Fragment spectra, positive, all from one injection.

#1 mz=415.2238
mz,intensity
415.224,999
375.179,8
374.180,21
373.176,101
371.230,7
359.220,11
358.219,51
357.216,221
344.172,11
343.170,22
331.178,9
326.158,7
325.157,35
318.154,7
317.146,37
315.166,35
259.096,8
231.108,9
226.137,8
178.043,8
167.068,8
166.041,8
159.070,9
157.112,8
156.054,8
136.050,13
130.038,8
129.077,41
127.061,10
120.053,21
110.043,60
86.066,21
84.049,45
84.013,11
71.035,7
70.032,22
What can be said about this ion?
Tentative composition C23H31N2O5+. Retention 239 s.

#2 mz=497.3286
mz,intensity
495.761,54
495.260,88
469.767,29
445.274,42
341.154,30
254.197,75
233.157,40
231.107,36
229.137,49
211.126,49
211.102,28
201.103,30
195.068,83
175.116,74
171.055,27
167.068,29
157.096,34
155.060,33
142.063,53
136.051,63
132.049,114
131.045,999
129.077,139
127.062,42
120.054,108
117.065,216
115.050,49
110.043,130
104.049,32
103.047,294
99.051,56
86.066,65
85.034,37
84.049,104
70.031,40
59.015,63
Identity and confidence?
Tentative composition C31H45O5+. This ion alone may not settle the call. Much of the strong signal is not assigned to this ion. Retention 242 s.

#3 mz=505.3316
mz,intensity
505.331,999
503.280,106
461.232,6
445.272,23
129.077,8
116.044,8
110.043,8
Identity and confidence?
Tentative composition C31H46NaO4+. This ion alone may not settle the call. Retention 243 s.

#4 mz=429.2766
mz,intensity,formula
429.276,999,C25H37N2O4+ (precursor)
389.232,6,
388.232,29,
387.227,113,C22H31N2O4+ loss of C3H6
373.250,5,C22H33N2O3+ loss of C3H4O
110.044,14,
Which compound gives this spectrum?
Tentative composition C25H37N2O4+. Confidence 0.60. Retention 263 s.

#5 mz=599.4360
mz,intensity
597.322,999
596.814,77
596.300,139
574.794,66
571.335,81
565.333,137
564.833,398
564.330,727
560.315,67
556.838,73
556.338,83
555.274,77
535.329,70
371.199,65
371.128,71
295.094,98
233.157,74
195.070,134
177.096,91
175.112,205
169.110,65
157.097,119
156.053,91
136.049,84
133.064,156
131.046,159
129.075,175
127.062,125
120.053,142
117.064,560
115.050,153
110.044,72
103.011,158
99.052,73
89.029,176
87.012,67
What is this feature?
Low-mass fragments fit 157.097 C7H13N2O2+, 115.050 C4H7N2O2+. Retention 270 s.

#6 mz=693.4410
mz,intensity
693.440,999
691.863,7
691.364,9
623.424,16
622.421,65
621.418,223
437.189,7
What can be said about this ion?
[M+Na]+ of C33H66O13; probably CCCCCCCCCCOCCOCCOCCOCCOCCOCCOCCOCCOCCOCCOCCC(=O)O or a near isomer. Confidence 0.71. Retention 275 s.

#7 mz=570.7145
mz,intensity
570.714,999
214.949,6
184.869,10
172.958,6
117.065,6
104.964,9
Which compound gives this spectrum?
Likely inorganic or metal-containing ion. Confidence 0.65. Retention 438 s.

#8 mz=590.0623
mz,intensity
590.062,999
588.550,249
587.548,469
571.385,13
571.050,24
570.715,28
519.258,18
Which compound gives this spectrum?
Likely inorganic or metal-containing ion. This scan alone may not settle the call. Confidence 0.78. Retention 439 s.

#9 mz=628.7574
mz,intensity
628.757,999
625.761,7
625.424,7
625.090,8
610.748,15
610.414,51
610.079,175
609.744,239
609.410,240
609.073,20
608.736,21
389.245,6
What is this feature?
Likely inorganic or metal-containing ion. This scan alone may not settle the call. Confidence 0.65. Retention 456 s.

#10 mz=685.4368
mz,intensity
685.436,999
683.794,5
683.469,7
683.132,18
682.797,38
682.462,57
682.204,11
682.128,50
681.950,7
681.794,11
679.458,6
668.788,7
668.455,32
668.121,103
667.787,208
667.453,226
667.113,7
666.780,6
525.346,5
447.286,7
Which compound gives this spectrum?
Composition C42H63NaO4P+; not identified further. This ion alone may not settle the call. Retention 495 s.

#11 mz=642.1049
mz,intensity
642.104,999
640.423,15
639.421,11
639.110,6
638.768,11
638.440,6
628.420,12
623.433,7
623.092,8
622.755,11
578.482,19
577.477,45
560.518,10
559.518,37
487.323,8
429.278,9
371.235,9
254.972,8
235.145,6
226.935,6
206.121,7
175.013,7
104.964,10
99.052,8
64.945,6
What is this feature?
Likely inorganic or metal-containing ion. This scan alone may not settle the call. Confidence 0.78. Retention 520 s.

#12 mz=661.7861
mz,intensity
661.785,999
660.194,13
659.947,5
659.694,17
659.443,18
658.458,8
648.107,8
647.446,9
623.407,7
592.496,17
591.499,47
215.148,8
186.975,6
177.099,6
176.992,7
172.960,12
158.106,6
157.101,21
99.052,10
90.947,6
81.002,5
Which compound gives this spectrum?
Likely inorganic or metal-containing ion. This scan alone may not settle the call. Confidence 0.78. Retention 542 s.

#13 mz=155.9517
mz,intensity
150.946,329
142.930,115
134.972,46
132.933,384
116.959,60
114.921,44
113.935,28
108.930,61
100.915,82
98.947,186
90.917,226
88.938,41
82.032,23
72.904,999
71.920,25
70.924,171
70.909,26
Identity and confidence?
Likely inorganic or metal-containing ion. Confidence 0.80. Retention 573 s.

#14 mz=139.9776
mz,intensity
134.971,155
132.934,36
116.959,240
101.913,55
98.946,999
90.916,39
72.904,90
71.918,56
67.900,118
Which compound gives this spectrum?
Likely inorganic or metal-containing ion. Confidence 0.80. Retention 576 s.

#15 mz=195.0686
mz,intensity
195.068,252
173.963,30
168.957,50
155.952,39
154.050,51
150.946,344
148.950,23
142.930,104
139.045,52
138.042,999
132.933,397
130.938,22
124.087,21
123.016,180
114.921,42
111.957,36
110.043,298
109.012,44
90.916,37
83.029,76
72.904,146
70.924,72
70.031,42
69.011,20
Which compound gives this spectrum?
Likely inorganic or metal-containing ion. This scan alone may not settle the call. Confidence 0.78. Retention 584 s.

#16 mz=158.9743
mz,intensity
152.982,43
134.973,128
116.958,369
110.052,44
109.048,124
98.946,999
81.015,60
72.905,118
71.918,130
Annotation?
Likely inorganic or metal-containing ion. Confidence 0.80. Retention 587 s.

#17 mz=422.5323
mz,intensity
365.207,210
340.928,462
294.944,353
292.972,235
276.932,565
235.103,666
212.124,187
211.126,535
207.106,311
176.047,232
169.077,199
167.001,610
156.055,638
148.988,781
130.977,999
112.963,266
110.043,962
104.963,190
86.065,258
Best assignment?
Likely inorganic or metal-containing ion. This scan alone may not settle the call. Confidence 0.78. Retention 600 s.

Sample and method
Sample origin: Paenibacillus
Acquired on: impact HD
This injection: treatment: no additive; time: 48 h; medium: Nutrient Broth; material: bacterial culture extract
Study: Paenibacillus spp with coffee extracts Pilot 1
